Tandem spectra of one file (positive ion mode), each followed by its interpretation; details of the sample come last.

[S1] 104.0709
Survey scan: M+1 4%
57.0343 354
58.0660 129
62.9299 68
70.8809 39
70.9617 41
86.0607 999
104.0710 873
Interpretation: [M+H]+ of C4H9NO2, probably 3-aminoisobutanoic acid, CC(CN)C(=O)O. Observed at 274 s. Energy setting: 35.
Chance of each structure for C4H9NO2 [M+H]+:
3-aminoisobutanoic acid, CC(CN)C(=O)O: 0.80
something else: 0.20
Assigned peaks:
57.0343 = C3H5O+ loss of CH5NO
58.0660 = C3H8N+ loss of CH2O2
86.0607 = C4H8NO+ loss of H2O
104.0710 = precursor

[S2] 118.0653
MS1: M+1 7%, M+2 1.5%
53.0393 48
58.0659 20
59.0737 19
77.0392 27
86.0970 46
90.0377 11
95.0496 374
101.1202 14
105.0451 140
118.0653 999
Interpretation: Tentative composition C8H8N+. Observed at 274 s. Energy setting: 35.

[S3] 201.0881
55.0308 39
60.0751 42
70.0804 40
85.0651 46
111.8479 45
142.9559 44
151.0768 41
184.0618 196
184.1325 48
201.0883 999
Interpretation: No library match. No formula scored well. Losses from the precursor: NH3 to 184.0618, C6H10O4 to 55.0308. By mass alone: 85.0651 C5H9O+. Observed at 273 s. Energy setting: 35.

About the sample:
Acquired on: Q Exactive
Preparation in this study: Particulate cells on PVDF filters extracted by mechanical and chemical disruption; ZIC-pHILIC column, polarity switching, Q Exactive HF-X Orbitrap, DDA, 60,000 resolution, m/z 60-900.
Run type: standard
Method: HILIC positive mode DDA
Material: standard mix of compounds in water
Sample: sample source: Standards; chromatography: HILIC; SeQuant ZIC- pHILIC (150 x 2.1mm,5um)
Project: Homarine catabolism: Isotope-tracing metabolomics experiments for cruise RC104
